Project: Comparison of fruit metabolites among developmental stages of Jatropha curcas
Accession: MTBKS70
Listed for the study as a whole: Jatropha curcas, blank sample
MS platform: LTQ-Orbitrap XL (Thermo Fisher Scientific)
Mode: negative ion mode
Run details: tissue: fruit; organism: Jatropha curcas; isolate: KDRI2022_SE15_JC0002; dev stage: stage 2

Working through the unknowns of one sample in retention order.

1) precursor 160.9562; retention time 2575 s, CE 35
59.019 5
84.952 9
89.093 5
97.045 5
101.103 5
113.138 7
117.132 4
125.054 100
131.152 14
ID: Composition C6H3Cl2O-; not identified further. May be an in-source fragment. Some main peaks are unassigned, so the spectrum may be mixed.

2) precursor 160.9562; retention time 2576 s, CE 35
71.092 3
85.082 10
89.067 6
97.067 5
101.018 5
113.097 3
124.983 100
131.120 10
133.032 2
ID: Composition C6H3Cl2O-; not identified further. May be an in-source fragment. Some main peaks are unassigned, so the spectrum may be mixed.

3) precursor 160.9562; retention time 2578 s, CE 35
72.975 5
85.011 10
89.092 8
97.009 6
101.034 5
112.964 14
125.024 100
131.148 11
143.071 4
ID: Composition C6H3Cl2O-; not identified further. May be an in-source fragment. Some main peaks are unassigned, so the spectrum may be mixed.

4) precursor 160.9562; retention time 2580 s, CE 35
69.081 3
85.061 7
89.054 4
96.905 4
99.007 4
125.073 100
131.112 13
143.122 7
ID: Ion formula probably C6H3Cl2O-. May be an in-source fragment. Some main peaks are unassigned, so the spectrum may be mixed.

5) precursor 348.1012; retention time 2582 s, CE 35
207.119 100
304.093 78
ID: Ion formula probably C16H18N3O4S-. A better scan would help confirm this. Some main peaks are unassigned, so the spectrum may be mixed.

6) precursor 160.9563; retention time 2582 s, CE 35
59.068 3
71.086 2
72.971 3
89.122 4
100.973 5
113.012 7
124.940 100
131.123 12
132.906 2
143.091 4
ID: Ion formula probably C6H3Cl2O-. May be an in-source fragment. Some main peaks are unassigned, so the spectrum may be mixed.

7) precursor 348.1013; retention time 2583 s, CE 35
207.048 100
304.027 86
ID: Tentatively Ampicillin, CC1(C)SC2C(NC(=O)C(N)c3ccccc3)C(=O)N2C1C(=O)O or a related isomer (C16H19N3O4S, [M-H]-). A better scan would help confirm this.
Chance of each structure for C16H19N3O4S [M-H]-: Ampicillin, CC1(C)SC2C(NC(=O)C(N)c3ccccc3)C(=O)N2C1C(=O)O, p=56% | CC1(C)SC2CN(NC(=O)Cc3ccccc3)C(=O)N2C1C(=O)O, p=6% | Penicillin T, CC1(C)SC2C(NC(=O)Cc3ccc(N)cc3)C(=O)N2C1C(=O)O, p=6% | cephradine, CC1=C(C(=O)O)N2C(=O)C(NC(=O)C(N)C3=CCC=CC3)C2SC1, p=4% | other, p=28%

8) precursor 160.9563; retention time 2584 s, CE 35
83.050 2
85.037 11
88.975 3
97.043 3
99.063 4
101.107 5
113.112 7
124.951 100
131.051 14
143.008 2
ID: Ion formula probably C6H3Cl2O-. May be an in-source fragment. Some main peaks are unassigned, so the spectrum may be mixed.

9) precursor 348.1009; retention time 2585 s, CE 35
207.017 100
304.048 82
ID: Ion formula probably C16H18N3O4S-. A better scan would help confirm this. Some main peaks are unassigned, so the spectrum may be mixed.

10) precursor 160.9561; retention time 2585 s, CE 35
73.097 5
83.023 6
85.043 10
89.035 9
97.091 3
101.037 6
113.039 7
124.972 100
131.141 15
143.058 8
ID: Ion formula probably C6H3Cl2O-. May be an in-source fragment. Some main peaks are unassigned, so the spectrum may be mixed.

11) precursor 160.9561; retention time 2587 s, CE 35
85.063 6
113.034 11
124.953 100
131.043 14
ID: Composition C6H3Cl2O-; not identified further. A better scan would help confirm this. Some main peaks are unassigned, so the spectrum may be mixed.

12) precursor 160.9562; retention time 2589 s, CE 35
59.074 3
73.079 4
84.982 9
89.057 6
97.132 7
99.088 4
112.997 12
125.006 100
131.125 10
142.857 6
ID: Composition C6H3Cl2O-; not identified further. A better scan would help confirm this. Some main peaks are unassigned, so the spectrum may be mixed.

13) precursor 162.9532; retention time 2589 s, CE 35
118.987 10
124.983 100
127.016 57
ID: Ion formula probably C6H3Cl2O-. What was isolated is the M+2 isotope of that ion.

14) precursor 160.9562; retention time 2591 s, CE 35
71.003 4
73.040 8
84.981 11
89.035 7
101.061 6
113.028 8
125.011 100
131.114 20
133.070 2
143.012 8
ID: Composition C6H3Cl2O-; not identified further. A better scan would help confirm this. Some main peaks are unassigned, so the spectrum may be mixed.

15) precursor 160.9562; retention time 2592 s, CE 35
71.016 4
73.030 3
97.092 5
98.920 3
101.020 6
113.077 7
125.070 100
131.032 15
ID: Composition C6H3Cl2O-; not identified further. A better scan would help confirm this. Some main peaks are unassigned, so the spectrum may be mixed.

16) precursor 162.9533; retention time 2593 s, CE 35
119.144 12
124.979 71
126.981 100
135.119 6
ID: Reads as inorganic or metal-containing ion.

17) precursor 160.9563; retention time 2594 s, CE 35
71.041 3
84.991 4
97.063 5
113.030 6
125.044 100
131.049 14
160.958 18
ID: Composition C6H3Cl2O-; not identified further. A better scan would help confirm this. Some main peaks are unassigned, so the spectrum may be mixed.

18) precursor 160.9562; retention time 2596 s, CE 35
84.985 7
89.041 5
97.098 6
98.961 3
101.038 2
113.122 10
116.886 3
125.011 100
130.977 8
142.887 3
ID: Composition C6H3Cl2O-; not identified further. A better scan would help confirm this. Some main peaks are unassigned, so the spectrum may be mixed.

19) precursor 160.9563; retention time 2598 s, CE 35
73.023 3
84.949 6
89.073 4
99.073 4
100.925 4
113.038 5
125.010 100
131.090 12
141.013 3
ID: Composition C6H3Cl2O-; not identified further. A better scan would help confirm this. Some main peaks are unassigned, so the spectrum may be mixed.

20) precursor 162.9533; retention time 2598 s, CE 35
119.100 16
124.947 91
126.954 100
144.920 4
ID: Reads as inorganic or metal-containing ion.

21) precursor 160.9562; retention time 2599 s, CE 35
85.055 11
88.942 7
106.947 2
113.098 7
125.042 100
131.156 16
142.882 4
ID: Composition C6H3Cl2O-; not identified further. A better scan would help confirm this. Some main peaks are unassigned, so the spectrum may be mixed.

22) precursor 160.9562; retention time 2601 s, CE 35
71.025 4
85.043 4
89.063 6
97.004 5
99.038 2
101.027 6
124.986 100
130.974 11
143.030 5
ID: Composition C6H3Cl2O-; not identified further. A better scan would help confirm this. Some main peaks are unassigned, so the spectrum may be mixed.

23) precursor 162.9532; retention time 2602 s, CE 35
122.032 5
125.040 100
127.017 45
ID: Ion formula probably C6H3Cl2O-. What was isolated is the M+2 isotope of that ion.

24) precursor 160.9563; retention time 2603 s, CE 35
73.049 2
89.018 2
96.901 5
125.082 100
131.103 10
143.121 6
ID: Composition C6H3Cl2O-; not identified further. A better scan would help confirm this. Some main peaks are unassigned, so the spectrum may be mixed.

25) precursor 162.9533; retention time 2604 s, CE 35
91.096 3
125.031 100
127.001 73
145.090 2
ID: Ion formula probably C6H3Cl2O-. What was isolated is the M+2 isotope of that ion.

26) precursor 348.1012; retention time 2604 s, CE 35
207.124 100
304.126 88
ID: Ion formula probably C16H18N3O4S-. A better scan would help confirm this. Some main peaks are unassigned, so the spectrum may be mixed.

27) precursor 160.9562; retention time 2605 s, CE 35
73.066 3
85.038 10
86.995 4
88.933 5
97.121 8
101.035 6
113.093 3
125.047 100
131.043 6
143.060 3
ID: Composition C6H3Cl2O-; not identified further. A better scan would help confirm this. Some main peaks are unassigned, so the spectrum may be mixed.

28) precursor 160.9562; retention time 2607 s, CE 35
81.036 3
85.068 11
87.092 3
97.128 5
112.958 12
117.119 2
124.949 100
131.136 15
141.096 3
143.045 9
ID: Composition C6H3Cl2O-; not identified further. A better scan would help confirm this. Some main peaks are unassigned, so the spectrum may be mixed.

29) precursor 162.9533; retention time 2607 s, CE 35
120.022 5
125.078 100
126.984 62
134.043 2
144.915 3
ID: Ion formula probably C6H3Cl2O-. What was isolated is the M+2 isotope of that ion.

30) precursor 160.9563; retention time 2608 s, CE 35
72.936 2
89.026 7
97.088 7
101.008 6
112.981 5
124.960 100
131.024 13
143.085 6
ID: Composition C6H3Cl2O-; not identified further. A better scan would help confirm this. Some main peaks are unassigned, so the spectrum may be mixed.

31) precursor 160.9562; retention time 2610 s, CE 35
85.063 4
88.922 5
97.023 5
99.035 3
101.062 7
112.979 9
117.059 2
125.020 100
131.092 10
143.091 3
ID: Composition C6H3Cl2O-; not identified further. A better scan would help confirm this. Some main peaks are unassigned, so the spectrum may be mixed.

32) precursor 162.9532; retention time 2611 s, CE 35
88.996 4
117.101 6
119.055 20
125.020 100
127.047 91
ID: Ion formula probably C6H3Cl2O-. What was isolated is the M+2 isotope of that ion.

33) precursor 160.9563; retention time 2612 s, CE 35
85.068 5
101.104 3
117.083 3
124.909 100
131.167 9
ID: Composition C6H3Cl2O-; not identified further. A better scan would help confirm this. Some main peaks are unassigned, so the spectrum may be mixed.

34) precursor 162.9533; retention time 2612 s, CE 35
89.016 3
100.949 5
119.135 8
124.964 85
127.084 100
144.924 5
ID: Ion formula probably C6H3Cl2O-. What was isolated is the M+2 isotope of that ion.
